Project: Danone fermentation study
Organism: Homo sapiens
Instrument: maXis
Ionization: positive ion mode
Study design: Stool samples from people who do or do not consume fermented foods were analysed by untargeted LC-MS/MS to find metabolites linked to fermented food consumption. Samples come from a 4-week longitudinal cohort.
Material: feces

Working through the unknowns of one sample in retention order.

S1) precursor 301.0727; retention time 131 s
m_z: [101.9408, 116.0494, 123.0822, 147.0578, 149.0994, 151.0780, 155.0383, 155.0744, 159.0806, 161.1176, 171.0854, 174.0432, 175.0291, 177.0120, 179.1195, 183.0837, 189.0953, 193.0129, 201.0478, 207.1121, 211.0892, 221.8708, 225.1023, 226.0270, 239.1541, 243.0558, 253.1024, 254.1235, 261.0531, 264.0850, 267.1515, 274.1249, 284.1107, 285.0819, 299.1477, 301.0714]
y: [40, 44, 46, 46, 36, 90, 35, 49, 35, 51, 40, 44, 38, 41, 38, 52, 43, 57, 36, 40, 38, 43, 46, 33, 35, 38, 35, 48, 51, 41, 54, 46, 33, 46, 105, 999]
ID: Tentative composition C16H14ClN2O2+. This scan alone may not settle the call.

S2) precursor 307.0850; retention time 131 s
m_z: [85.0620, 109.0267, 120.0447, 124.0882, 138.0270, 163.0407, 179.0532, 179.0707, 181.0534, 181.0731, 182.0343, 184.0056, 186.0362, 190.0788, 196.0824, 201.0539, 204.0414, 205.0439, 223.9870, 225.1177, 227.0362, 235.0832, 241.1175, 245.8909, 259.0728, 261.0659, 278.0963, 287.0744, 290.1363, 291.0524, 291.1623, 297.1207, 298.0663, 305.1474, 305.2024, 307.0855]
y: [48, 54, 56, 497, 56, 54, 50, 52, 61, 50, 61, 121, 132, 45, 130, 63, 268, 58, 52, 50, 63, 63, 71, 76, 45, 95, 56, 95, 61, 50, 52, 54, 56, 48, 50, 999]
label: [null, "C4H3N3O+•", "C7H6NO+", null, null, null, "C10H11OS+", "C10H11O3+", "C7H9N4S+", "C9H11NO3+•", null, "C7H6NO3S+", "C11H8NS+", null, null, null, null, null, null, null, "C8H9N3O3S+•", "C10H11N4O3+ (loss of C3H4S)", null, null, null, null, null, null, null, null, null, null, null, null, null, "C13H15N4O3S+ (precursor)"]
ID: Ion C13H15N4O3S+, likely [M+H]+ of C13H14N4O3S; structure open. This scan alone may not settle the call.
Chance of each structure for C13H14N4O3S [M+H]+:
  formylsulfamethin, Cc1cc(NS(=O)(=O)c2ccc(NC=O)cc2)nc(C)n1 (0.11)
  C=Nc1ccc(S(=O)(=O)Nc2nc(C)cc(C)n2)cc1O (in silico) (0.09)
  Cc1cc(C)nc(NS(=O)(=O)c2ccc(NC=O)cc2)n1 (0.07)
  C=Nc1ccc(S(=O)(=O)Nc2nc(C)cc(C)n2)c(O)c1 (in silico) (0.04)
  other (0.69)

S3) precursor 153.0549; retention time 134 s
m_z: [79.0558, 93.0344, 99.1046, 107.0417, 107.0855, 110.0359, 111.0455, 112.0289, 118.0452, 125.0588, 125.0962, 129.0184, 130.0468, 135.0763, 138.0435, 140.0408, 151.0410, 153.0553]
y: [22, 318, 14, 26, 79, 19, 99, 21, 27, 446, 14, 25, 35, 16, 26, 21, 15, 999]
label: [null, "C6H5O+ (loss of C2H4O2)", null, null, null, null, null, null, null, "C7H9O2+ (loss of CO)", null, null, null, null, null, null, null, "C8H9O3+ (precursor)"]
ID: Composition C8H9O3+; not identified further. This scan alone may not settle the call.
Chance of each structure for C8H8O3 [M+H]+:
  5-methoxy-4-oxocyclohexa-1,5-diene-1-carbaldehyde, COC1=CC(C=O)=CCC1=O (0.12)
  Vanillin, COc1cc(C=O)ccc1O (0.03)
  4-Methoxytoluchinon, COC1=CC=C(C)C(=O)C1=O (0.03)
  other (0.82)

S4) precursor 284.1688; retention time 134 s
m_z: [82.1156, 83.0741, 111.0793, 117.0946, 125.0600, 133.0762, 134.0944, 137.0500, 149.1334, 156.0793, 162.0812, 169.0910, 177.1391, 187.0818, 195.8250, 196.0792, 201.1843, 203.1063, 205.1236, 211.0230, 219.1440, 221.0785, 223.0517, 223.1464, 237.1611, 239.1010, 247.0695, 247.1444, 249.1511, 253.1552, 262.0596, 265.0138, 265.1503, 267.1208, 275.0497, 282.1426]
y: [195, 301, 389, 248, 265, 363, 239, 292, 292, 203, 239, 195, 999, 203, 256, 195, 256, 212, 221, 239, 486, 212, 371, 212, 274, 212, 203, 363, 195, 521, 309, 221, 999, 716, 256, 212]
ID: By mass alone: 125.0600 C7H9O2+.

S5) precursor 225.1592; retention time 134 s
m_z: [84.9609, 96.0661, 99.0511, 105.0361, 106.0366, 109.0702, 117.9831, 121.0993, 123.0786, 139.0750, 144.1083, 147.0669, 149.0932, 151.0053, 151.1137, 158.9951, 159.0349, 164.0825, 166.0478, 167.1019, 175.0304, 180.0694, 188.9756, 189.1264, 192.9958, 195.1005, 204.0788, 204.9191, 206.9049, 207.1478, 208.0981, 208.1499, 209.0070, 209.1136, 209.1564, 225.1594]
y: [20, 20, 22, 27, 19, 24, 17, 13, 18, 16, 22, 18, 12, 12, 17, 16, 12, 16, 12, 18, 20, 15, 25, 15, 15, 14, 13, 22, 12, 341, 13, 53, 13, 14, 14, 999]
label: [null, null, null, null, null, null, null, null, null, "C8H11O2+ (loss of C4H10N2)", null, null, null, null, null, null, null, null, null, null, null, null, null, null, null, null, null, null, null, "C12H19N2O+ (loss of H2O)", null, null, null, null, null, "C12H21N2O2+ (precursor)"]
ID: Tentative composition C12H21N2O2+.

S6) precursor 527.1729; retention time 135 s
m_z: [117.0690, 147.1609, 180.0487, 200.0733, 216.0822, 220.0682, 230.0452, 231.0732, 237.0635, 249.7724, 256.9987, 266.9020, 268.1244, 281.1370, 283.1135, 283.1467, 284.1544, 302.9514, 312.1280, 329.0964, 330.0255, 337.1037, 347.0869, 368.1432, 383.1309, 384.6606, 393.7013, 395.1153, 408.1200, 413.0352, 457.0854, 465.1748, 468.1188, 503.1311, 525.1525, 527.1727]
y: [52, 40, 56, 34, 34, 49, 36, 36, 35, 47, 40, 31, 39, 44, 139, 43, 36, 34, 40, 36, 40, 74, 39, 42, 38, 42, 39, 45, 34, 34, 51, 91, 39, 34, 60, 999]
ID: By mass alone: 147.1609 C6H19N4+, 117.0690 C9H9+.

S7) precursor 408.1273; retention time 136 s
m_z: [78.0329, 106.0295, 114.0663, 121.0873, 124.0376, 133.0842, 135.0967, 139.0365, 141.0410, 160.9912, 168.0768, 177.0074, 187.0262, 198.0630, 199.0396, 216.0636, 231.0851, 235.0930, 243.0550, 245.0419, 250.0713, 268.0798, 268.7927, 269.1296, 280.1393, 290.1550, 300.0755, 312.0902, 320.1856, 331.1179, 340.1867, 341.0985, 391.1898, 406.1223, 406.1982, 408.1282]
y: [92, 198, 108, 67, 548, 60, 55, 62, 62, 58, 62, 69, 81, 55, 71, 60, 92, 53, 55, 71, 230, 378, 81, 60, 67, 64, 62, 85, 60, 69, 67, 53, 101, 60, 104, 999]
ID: Tentative composition C19H22NO9+. This scan alone may not settle the call.

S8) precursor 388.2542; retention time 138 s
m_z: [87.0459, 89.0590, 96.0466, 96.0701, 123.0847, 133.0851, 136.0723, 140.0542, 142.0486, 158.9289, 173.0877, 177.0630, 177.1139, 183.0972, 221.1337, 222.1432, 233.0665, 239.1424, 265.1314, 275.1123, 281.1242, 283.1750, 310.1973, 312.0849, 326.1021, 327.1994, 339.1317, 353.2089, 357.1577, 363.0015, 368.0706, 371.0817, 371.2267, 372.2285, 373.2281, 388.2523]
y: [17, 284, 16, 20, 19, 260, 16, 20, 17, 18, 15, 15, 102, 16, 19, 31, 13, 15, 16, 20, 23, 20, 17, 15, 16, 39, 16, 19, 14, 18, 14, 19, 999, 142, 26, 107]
label: [null, "C4H9O2+ from *CCOCCO", null, null, null, "C6H13O3+ from *CCOCCOCCO", null, null, null, null, null, null, "C11H15NO+•", null, null, null, null, null, null, null, null, null, null, null, null, null, null, null, null, null, null, null, "C16H35O9+ (loss of NH3)", null, null, "C16H38NO9+ (precursor)"]
ID: [M+NH4]+ of C16H34O9, probably Octaethylene glycol, OCCOCCOCCOCCOCCOCCOCCOCCO. Likely class: Organooxygen compounds.
Chance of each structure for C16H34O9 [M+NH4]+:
  Octaethylene glycol, OCCOCCOCCOCCOCCOCCOCCOCCO (0.88)
  other (0.12)

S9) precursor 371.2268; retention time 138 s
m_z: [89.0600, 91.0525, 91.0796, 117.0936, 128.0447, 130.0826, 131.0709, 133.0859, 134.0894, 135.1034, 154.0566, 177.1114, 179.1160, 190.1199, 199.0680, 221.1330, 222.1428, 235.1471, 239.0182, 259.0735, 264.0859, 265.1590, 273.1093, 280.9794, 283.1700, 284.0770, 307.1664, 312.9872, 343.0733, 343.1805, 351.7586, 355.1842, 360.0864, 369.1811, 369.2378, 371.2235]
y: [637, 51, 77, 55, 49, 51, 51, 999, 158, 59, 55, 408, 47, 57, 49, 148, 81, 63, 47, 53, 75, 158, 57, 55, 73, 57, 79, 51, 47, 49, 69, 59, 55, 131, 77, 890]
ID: By mass alone: 133.0859 C6H13O3+, 131.0709 C6H11O3+, 89.0600 C4H9O2+. Commonly read as 133.0859 (polyethylene glycol unit), 89.0600 (polyethylene glycol unit), though other structures fit. Tentative formulas, best first: C16H35O9+, score 0.14.

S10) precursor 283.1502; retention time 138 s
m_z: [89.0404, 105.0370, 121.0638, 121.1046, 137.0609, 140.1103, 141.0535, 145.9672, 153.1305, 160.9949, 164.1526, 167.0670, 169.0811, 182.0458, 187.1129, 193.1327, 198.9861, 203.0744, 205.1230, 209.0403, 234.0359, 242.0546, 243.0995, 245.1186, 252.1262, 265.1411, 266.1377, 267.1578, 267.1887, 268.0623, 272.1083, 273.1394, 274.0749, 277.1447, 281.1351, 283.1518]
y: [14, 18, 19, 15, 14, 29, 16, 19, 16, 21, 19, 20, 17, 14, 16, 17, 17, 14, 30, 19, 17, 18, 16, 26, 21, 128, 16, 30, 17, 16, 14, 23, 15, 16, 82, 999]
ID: Tentative formulas, best first: C13H24NaO5+, score 0.10.

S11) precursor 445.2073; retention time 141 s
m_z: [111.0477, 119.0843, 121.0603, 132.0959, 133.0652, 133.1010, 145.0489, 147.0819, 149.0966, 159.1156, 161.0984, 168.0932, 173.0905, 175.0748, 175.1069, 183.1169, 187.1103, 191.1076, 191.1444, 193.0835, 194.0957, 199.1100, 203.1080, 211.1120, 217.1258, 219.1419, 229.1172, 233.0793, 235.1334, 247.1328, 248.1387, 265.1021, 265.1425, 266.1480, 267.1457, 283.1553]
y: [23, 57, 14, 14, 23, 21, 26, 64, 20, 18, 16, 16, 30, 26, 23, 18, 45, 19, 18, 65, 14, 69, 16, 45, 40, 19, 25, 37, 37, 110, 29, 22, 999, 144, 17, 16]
label: [null, null, null, null, null, null, null, null, null, null, null, null, null, null, null, null, null, null, null, null, null, null, null, "C15H15O+", null, null, null, null, null, "C15H19O3+", null, null, "C15H21O4+", null, null, null]
ID: Likely dihydrophaseic acid 4-O-glucoside, CC(C=CC1(O)C2(C)COC1(C)CC(OC1OC(CO)C(O)C(O)C1O)C2)=CC(=O)O or a close isomer (C21H32O10, [M+H]+). This scan alone may not settle the call.
Chance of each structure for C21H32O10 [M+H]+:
  dihydrophaseic acid 4-O-glucoside, CC(C=CC1(O)C2(C)COC1(C)CC(OC1OC(CO)C(O)C(O)C1O)C2)=CC(=O)O (0.77)
  other (0.23)

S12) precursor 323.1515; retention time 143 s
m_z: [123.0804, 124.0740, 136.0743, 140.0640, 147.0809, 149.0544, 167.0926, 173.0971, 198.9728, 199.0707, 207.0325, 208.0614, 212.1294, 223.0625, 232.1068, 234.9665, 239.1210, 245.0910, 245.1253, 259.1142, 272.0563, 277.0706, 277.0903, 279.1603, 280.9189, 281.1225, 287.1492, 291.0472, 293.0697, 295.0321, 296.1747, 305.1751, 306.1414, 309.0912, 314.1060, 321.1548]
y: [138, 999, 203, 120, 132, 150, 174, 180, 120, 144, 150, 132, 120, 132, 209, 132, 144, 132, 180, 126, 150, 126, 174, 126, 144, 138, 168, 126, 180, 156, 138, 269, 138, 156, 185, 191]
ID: Mass differences fit CO2 to 279.1603. By mass alone: 123.0804 C8H11O+.

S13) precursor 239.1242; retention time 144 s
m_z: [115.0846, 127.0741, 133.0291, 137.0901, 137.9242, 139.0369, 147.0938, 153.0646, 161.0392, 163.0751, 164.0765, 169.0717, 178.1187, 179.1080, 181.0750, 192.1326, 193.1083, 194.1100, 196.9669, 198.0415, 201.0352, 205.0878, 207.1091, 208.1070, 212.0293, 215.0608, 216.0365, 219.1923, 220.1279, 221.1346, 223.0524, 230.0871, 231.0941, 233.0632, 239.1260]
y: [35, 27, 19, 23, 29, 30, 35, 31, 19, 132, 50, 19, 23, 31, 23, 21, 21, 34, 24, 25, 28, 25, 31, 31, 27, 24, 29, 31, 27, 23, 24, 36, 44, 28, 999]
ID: Tentative composition C11H20NaO4+. This scan alone may not settle the call.

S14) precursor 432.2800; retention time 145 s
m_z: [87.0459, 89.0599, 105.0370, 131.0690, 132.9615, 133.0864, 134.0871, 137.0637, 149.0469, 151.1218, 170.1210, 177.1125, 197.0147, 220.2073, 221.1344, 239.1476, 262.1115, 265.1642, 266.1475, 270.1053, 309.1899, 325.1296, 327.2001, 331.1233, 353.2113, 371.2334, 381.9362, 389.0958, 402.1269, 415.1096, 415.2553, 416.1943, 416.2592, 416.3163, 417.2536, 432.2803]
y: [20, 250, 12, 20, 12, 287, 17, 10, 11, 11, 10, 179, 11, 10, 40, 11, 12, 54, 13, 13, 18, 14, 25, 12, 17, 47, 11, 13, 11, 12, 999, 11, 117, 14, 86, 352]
label: [null, "C4H9O2+ from *CCOCCO", null, null, null, "C6H13O3+ from *CCOCCOCCO", null, null, null, null, null, "C8H17O4+ from *CCOCCOCCOCCO", null, null, null, null, null, null, null, null, null, null, null, null, null, null, null, null, null, null, "C18H39O10+ (loss of NH3)", null, null, null, null, "C18H42NO10+ (precursor)"]
ID: [M+NH4]+ of C18H38O10, probably Nonaethylene glycol, OCCOCCOCCOCCOCCOCCOCCOCCOCCO. Likely class: Organooxygen compounds.
Chance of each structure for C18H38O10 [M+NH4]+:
  Nonaethylene glycol, OCCOCCOCCOCCOCCOCCOCCOCCOCCO (0.86)
  other (0.14)

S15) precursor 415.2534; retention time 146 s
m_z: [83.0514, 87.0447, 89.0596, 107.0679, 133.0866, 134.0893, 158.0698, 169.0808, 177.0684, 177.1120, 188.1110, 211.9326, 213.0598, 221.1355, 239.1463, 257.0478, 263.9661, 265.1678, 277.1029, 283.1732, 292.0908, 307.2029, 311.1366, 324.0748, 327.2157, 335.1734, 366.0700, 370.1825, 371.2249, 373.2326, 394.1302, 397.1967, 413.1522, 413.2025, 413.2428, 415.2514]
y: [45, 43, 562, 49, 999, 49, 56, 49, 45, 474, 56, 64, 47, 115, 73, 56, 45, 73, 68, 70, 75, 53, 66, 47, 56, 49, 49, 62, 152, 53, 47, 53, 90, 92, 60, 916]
label: [null, "C4H7O2+", "C4H9O2+ from *CCOCCO", null, "C6H13O3+ from *CCOCCOCCO", null, null, null, null, "C8H17O4+ from *CCOCCOCCOCCO", null, null, "C6H13O8+", null, null, null, null, null, null, "C12H27O7+ from *OCCOCCOCCOCCOCCOCCO", null, null, null, null, null, null, null, null, "C16H35O9+ (loss of C2H4O)", null, null, null, null, null, null, "C18H39O10+ (precursor)"]
ID: [M+H]+ of C18H38O10, probably Nonaethylene glycol, OCCOCCOCCOCCOCCOCCOCCOCCOCCO. Likely class: Organooxygen compounds.
Chance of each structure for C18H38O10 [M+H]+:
  Nonaethylene glycol, OCCOCCOCCOCCOCCOCCOCCOCCOCCO (0.79)
  other (0.21)

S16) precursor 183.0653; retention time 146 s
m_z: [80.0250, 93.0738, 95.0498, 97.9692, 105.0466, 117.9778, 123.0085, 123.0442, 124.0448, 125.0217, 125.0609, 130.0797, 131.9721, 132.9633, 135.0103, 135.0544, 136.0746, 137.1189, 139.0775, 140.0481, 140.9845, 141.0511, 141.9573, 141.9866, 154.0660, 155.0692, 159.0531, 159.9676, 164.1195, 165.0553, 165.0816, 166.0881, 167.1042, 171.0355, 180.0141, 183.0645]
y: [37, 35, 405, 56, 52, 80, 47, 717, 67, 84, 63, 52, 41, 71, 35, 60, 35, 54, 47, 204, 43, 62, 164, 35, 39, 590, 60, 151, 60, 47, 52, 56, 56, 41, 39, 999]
label: [null, null, "C6H7O+ (loss of C3H4O3)", null, null, null, null, "C7H7O2+ (loss of C2H4O2)", null, null, null, null, null, null, null, null, null, null, null, null, null, null, null, null, null, "C8H11O3+ (loss of CO)", null, null, null, "C9H9O3+ (loss of H2O)", null, null, null, null, null, "C9H11O4+ (precursor)"]
ID: Tentatively Syringaldehyde, COc1cc(C=O)cc(OC)c1O (C9H10O4, [M+H]+). Likely class: Phenols. This scan alone may not settle the call.
Chance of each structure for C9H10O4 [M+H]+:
  Syringaldehyde, COc1cc(C=O)cc(OC)c1O (0.66)
  other (0.34)
